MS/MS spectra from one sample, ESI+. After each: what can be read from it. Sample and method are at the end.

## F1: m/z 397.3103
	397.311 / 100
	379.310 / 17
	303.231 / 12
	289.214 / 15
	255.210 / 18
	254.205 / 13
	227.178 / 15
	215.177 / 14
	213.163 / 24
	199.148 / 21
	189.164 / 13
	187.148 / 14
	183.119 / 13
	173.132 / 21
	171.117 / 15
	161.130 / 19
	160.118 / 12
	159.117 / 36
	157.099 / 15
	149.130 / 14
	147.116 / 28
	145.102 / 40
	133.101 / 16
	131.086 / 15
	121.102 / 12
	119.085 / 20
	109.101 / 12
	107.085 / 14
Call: Likely formula C27H44O4 ([M+H-2H2O]+, ion C27H41O2+). Class: Steroids and steroid derivatives. Estimated probability 0.76. RT = 6.2 min.
Peak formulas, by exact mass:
397.311 = precursor
303.231 = C20H31O2+ (loss of C7H10)
255.210 = C19H27+
213.163 = C16H21+
199.148 = C15H19+
189.164 = C14H21+
187.148 = C14H19+
173.132 = C13H17+
171.117 = C13H15+
159.117 = C12H15+
145.102 = C11H13+
133.101 = C10H13+
131.086 = C10H11+
121.102 = C9H13+
119.085 = C9H11+
109.101 = C8H13+
107.085 = C8H11+

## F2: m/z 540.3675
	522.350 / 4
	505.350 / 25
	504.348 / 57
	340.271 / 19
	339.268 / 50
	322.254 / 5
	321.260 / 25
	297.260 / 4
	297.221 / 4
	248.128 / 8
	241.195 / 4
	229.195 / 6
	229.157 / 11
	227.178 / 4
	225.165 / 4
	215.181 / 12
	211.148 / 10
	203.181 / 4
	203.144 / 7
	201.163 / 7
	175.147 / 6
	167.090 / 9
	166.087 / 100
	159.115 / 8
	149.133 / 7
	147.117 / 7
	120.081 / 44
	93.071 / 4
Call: Likely Phe-DCA, CC(CCC(=O)NC(Cc1ccccc1)C(=O)O)C1CCC2C3CCC4CC(O)CCC4(C)C3CC(O)C12C (C33H49NO5, [M+H]+). Class: Steroids and steroid derivatives. Estimated probability 0.72. RT = 6.4 min.
Ranked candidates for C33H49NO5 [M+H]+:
Phe-DCA, CC(CCC(=O)NC(Cc1ccccc1)C(=O)O)C1CCC2C3CCC4CC(O)CCC4(C)C3CC(O)C12C: 72%
Phenylalanine conjugated chenodeoxycholic acid, CC(CCC(=O)NC(Cc1ccccc1)C(=O)O)C1CCC2C3C(O)CC4CC(O)CCC4(C)C3CCC12C: 4%
something else: 24%
Peak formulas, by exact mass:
504.348 = C33H46NO3+ (loss of 2 H2O)
339.268 = C24H35O+
297.221 = C21H29O+
248.128 = C14H18NO3+ from *C(C)CCC(=O)NC(Cc1ccccc1)C(=O)O
241.195 = C18H25+
229.195 = C17H25+
227.178 = C17H23+
211.148 = C16H19+
203.144 = C14H19O+
201.163 = C15H21+
175.147 = C13H19+
166.087 = C9H12NO2+ from *NC(Cc1ccccc1)C(=O)O
149.133 = C11H17+
147.117 = C11H15+
120.081 = C8H10N+ phenylalanine immonium

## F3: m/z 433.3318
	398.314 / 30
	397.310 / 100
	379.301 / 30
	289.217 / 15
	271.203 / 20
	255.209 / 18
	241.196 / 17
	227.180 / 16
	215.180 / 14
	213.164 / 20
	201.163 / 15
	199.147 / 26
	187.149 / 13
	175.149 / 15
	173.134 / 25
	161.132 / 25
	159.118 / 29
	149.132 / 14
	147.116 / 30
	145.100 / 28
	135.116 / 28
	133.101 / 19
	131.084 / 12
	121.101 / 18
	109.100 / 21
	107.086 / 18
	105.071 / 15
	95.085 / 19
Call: Likely trihydroxycholestanoic acid, CC(CCCC(C)C1CCC2C3C(O)CC4CC(O)CCC4(C)C3CC(O)C12C)C(=O)O or a close isomer (C27H46O5, [M+H-H2O]+). Class: Steroids and steroid derivatives. Estimated probability 0.81. RT = 6.6 min.
Ranked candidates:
trihydroxycholestanoic acid, CC(CCCC(C)C1CCC2C3C(O)CC4CC(O)CCC4(C)C3CC(O)C12C)C(=O)O as [M+H-H2O]+: 13%
3beta,7alpha-Dihydroxy-5-cholestenoate, CC(CCCC(C)C1CCC2C3C(O)C=C4CC(O)CCC4(C)C3CCC12C)C(=O)O as [M+H]+: 4%
3beta,4beta-dihydroxycholest-5-en-26-oate, CC(CCCC(C)C1CCC2C3CC=C4C(O)C(O)CCC4(C)C3CCC12C)C(=O)O as [M+H]+: 4%
something else: 79%
Peak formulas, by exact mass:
397.310 = C27H41O2+ (loss of 2 H2O)
289.217 = C19H29O2+
241.196 = C18H25+
227.180 = C17H23+
215.180 = C16H23+
213.164 = C16H21+
201.163 = C15H21+
199.147 = C15H19+
187.149 = C14H19+
161.132 = C12H17+
159.118 = C12H15+
149.132 = C11H17+
147.116 = C11H15+
135.116 = C10H15+
133.101 = C10H13+
121.101 = C9H13+
109.100 = C8H13+
107.086 = C8H11+
105.071 = C8H9+
95.085 = C7H11+

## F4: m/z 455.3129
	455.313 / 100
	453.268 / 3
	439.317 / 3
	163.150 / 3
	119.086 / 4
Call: Best ion formula, uncertain: C27H44NaO4+. RT = 6.6 min

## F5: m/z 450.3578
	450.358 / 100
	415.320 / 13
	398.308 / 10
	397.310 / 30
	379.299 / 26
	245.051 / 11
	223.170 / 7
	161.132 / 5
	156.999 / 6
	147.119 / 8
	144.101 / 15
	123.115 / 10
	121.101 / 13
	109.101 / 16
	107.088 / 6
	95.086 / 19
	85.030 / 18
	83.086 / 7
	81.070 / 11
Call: A weak lead: CAR 20:3, C27H48NO4, [M]+. Estimated probability 0.62. RT = 6.6 min.
Peak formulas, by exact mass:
450.358 = precursor
415.320 = C27H43O3+ (loss of H2O + NH3)
397.310 = C27H41O2+ (loss of 2 H2O + NH3)
379.299 = C27H39O+ (loss of H9NO3)
223.170 = C14H23O2+
161.132 = C12H17+
121.101 = C9H13+
109.101 = C8H13+
95.086 = C7H11+
83.086 = C6H11+
81.070 = C6H9+

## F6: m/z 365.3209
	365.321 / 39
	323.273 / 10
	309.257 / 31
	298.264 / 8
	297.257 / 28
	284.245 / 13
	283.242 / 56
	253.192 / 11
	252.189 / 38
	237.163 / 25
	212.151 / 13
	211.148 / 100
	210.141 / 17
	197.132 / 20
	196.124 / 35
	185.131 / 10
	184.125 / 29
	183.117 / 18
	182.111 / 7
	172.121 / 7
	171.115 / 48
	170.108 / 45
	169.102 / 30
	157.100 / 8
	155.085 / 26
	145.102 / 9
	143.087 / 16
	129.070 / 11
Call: Best ion formula, uncertain: C27H41+. Estimated probability 0.75. RT = 6.8 min.
Ranked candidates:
Cc1cc2c(c3c1C(C(C)CCCC(C)C)CC3)CCC1CC(O)CCC21C as [M+H-H2O]+: 9%
Cc1c2c(cc3c1CCC1(C)C3CCC1C(C)CCCC(C)C)C=CCC2 as [M+H]+: 5%
something else: 86%
Peak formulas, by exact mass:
365.321 = precursor
323.273 = C24H35+ (loss of C3H6)
309.257 = C23H33+ (loss of C4H8)
297.257 = C22H33+ (loss of C5H8)
283.242 = C21H31+ (loss of C6H10)
237.163 = C18H21+
211.148 = C16H19+
210.141 = C16H18+•
197.132 = C15H17+
196.124 = C15H16+•
184.125 = C14H16+•
183.117 = C14H15+
169.102 = C13H13+
157.100 = C12H13+
155.085 = C12H11+
145.102 = C11H13+
129.070 = C10H9+

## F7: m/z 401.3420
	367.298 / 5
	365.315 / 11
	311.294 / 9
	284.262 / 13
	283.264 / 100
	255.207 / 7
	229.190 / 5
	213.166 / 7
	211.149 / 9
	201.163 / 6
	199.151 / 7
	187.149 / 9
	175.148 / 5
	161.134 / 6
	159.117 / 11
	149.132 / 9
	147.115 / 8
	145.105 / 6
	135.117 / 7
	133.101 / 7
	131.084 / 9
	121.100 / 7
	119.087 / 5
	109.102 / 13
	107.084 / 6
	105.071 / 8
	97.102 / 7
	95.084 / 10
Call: Best ion formula, uncertain: C27H45O2+. A better scan would help confirm this. Estimated probability 0.81. RT = 6.8 min.
Ranked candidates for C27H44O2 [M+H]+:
alfacalcidol, C=C1C(=CC=C2CCCC3(C)C2CCC3C(C)CCCC(C)C)CC(O)CC1O: 8%
CC(=O)OC1CCC2(C)C(=CCC3C2CCC2(C)C(C(C)CC(C)C)CCC32)C1: 3%
something else: 89%
Peak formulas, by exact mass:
311.294 = C20H39O2+ (loss of C7H6)
283.264 = C18H35O2+
201.163 = C15H21+
175.148 = C13H19+
159.117 = C12H15+
149.132 = C11H17+
135.117 = C10H15+
133.101 = C10H13+
121.100 = C9H13+
109.102 = C8H13+
105.071 = C8H9+
97.102 = C7H13+

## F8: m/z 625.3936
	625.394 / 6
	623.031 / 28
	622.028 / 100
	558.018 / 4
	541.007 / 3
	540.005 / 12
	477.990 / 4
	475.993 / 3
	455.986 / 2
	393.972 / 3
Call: Best ion formula, uncertain: C34H57O10+. This spectrum alone may not be enough to confirm it. Some main peaks are unassigned, so the spectrum may be mixed. RT = 6.8 min

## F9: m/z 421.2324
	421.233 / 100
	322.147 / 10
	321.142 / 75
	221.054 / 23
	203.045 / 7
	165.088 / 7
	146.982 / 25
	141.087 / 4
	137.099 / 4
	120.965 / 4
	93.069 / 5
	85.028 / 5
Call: Likely formula C18H39O7P ([M+Na]+, ion C18H39NaO7P+). RT = 6.9 min

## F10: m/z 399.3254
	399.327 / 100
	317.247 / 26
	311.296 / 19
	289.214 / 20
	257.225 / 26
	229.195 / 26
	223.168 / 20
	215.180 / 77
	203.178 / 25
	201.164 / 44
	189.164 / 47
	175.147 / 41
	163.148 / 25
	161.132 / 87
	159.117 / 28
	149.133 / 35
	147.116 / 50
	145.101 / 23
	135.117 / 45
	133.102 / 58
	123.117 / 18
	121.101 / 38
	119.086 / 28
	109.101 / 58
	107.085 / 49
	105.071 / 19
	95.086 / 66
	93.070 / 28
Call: Likely formula C27H46O4 ([M+H-2H2O]+, ion C27H43O2+). Class: Steroids and steroid derivatives. Estimated probability 0.74. RT = 6.9 min.
Ranked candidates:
3beta,7beta-Dihydroxy-5beta-cholestan-26-oic acid, CC(CCCC(C)C1CCC2C3C(O)CC4CC(O)CCC4(C)C3CCC12C)C(=O)O as [M+H-2H2O]+: 21%
3-hydroxy-5-cholestenoic acid, CC(CCCC(C)C1CCC2C3CC=C4CC(O)CCC4(C)C3CCC12C)C(=O)O as [M+H-H2O]+: 20%
something else: 59%
Peak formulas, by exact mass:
399.327 = precursor
317.247 = C21H33O2+ (loss of C6H10)
257.225 = C19H29+
229.195 = C17H25+
223.168 = C14H23O2+
201.164 = C15H21+
189.164 = C14H21+
175.147 = C13H19+
163.148 = C12H19+
161.132 = C12H17+
159.117 = C12H15+
149.133 = C11H17+
147.116 = C11H15+
145.101 = C11H13+
135.117 = C10H15+
133.102 = C10H13+
123.117 = C9H15+
121.101 = C9H13+
119.086 = C9H11+
109.101 = C8H13+
107.085 = C8H11+
105.071 = C8H9+
95.086 = C7H11+
93.070 = C7H9+

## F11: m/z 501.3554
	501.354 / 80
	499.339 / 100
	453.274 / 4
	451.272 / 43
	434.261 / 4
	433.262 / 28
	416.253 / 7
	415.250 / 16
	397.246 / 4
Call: The ion is C29H50NaO5+. Another ion of the same compound would help confirm this. RT = 7.0 min

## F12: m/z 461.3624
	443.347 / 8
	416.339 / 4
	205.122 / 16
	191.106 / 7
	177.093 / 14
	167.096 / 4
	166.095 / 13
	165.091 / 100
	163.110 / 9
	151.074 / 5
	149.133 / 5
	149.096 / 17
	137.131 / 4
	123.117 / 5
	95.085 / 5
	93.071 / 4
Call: Likely formula C29H48O4 ([M+H]+, ion C29H49O4+). Class: Prenol lipids. Estimated probability 0.85. RT = 7.4 min.
Ranked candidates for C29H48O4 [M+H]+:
13'-carboxy-alpha-tocopherol, Cc1c(C)c2c(c(C)c1O)CCC(C)(CCCC(C)CCCC(C)CCCC(C)C(=O)O)O2: 30%
CCCC(Oc1c(C)c(C)c2c(c1C)CCC(C)(CCCC(C)CCCC(C)C)O2)C(=O)O: 3%
something else: 67%
Peak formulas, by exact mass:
205.122 = C13H17O2+
191.106 = C12H15O2+
165.091 = C10H13O2+
151.074 = C9H11O2+
149.133 = C11H17+
149.096 = C10H13O+
137.131 = C10H17+
123.117 = C9H15+
95.085 = C7H11+

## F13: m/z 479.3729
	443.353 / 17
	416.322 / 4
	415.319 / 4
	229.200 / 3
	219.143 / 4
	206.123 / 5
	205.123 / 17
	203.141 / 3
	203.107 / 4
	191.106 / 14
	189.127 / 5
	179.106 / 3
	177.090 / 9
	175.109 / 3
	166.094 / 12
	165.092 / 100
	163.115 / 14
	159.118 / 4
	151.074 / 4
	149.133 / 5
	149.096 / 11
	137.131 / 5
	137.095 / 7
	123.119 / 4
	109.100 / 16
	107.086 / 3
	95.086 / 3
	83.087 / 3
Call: Likely formula C29H50O5 ([M+H]+, ion C29H51O5+). Class: Prenol lipids. A better scan would help confirm this. Estimated probability 0.91. RT = 7.4 min.
Ranked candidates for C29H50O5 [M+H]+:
Cc1c(C)c2c(c(C)c1O)CCC(C)(CCCC(C)CCCC(C)(O)CCC(O)C(C)(C)O)O2: 26%
Cc1c(C)c2c(c(C)c1O)CCC(C)(CCCC(CO)CCCC(CO)CCCC(C)CO)O2: 8%
CCC(O)C(O)CCC(C)(O)CCCC(C)CCCC1(C)CCc2c(C)c(O)c(C)c(C)c2O1: 7%
something else: 59%
Peak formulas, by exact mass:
443.353 = C29H47O3+ (loss of 2 H2O)
415.319 = C27H43O3+ (loss of C2H8O2)
205.123 = C13H17O2+
203.107 = C13H15O2+
189.127 = C13H17O+
177.090 = C11H13O2+
165.092 = C10H13O2+
149.096 = C10H13O+
137.095 = C9H13O+

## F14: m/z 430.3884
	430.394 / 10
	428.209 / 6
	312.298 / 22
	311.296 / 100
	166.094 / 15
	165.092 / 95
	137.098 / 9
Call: The ion is C25H52NO4+. A better scan would help confirm this. RT = 7.4 min

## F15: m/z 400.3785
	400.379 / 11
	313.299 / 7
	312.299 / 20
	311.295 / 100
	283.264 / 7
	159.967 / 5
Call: Best ion formula, uncertain: C24H50NO3+. Estimated probability 0.86. RT = 7.7 min.
Ranked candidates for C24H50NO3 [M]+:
2-hydroxyethyl-dimethyl-(2-octadecanoyloxyethyl)azanium, CCCCCCCCCCCCCCCCCC(=O)OCC[N+](C)(C)CCO: 45%
something else: 55%
Peak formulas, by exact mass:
400.379 = precursor
311.295 = C20H39O2+ (loss of C4H11NO)
283.264 = C18H35O2+

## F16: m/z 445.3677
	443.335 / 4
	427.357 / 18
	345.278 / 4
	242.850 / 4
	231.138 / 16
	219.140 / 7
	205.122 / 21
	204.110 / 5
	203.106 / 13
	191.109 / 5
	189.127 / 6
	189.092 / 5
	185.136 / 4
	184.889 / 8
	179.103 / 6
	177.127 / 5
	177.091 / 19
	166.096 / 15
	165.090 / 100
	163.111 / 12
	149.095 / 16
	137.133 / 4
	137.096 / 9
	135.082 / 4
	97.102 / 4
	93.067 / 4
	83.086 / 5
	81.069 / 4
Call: Likely formula C29H48O3 ([M+H]+, ion C29H49O3+). Class: Prenol lipids. Estimated probability 0.71. RT = 8.3 min.
Ranked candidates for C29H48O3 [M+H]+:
Cc1c(C)c2c(c(C)c1O)CC(=O)C(C)(CCCC(C)CCCC(C)CCCC(C)C)O2: 9%
Cc1c(C)c2c(c(C)c1O)CCC(C)(CCCC(C)CCCC(C)CCCC1(C)CO1)O2 (in silico): 7%
Cc1c(C)c2c(c(C)c1O)CCC(C)(CCCC(C)CCCC(C)CCC1OC1(C)C)O2 (in silico): 3%
something else: 81%
Peak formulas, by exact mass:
427.357 = C29H47O2+ (loss of H2O)
345.278 = C23H37O2+
231.138 = C15H19O2+
205.122 = C13H17O2+
203.106 = C13H15O2+
189.127 = C13H17O+
177.127 = C12H17O+
177.091 = C11H13O2+
165.090 = C10H13O2+
163.111 = C11H15O+
137.133 = C10H17+
137.096 = C9H13O+
97.102 = C7H13+
83.086 = C6H11+
81.069 = C6H9+

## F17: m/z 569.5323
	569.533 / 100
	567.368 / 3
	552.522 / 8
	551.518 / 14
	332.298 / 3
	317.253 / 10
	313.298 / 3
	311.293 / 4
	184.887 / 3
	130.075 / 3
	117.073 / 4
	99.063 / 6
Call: Reads as inorganic or metal-containing ion. Estimated probability 0.80. RT = 8.5 min

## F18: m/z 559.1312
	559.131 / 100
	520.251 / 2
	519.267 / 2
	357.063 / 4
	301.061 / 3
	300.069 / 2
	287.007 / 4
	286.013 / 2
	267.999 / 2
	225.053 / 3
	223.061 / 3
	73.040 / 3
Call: Reads as siloxane background ion. A better scan would help confirm this. Estimated probability 0.93. RT = 8.5 min

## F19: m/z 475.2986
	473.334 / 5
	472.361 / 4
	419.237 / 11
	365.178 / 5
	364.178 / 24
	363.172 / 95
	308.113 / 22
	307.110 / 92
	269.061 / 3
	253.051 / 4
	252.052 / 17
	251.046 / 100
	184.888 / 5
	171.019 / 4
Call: Likely formula C28H43O4P ([M+H]+, ion C28H44O4P+). Class: Organic phosphoric acids and derivatives. Estimated probability 0.90. RT = 8.5 min.
Ranked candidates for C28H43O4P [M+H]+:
bis(2,4-ditert-butylphenyl) hydrogen phosphate, CC(C)(C)c1ccc(OP(=O)(O)Oc2ccc(C(C)(C)C)cc2C(C)(C)C)c(C(C)(C)C)c1: 30%
bis(2,6-ditert-butylphenyl) hydrogen phosphate, CC(C)(C)c1cccc(C(C)(C)C)c1OP(=O)(O)Oc1c(C(C)(C)C)cccc1C(C)(C)C: 7%
CC(C)(C)CC(C)(C)c1ccc(OP(=O)(O)Oc2ccc(C(C)(C)CC(C)(C)C)cc2)cc1: 4%
bis(3,5-ditert-butylphenyl) hydrogen phosphate, CC(C)(C)c1cc(OP(=O)(O)Oc2cc(C(C)(C)C)cc(C(C)(C)C)c2)cc(C(C)(C)C)c1: 3%
something else: 56%
Peak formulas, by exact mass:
363.172 = C20H28O4P+
307.110 = C16H20O4P+
251.046 = C12H12O4P+

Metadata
Sample origin: Acinonyx jubatus
Acquired on: maXis
Sample metadata: material: feces; extract: 50% methanol; method: C18 UHPLC, maXis Q-TOF, positive mode; treatment: diet transition phase 2
Data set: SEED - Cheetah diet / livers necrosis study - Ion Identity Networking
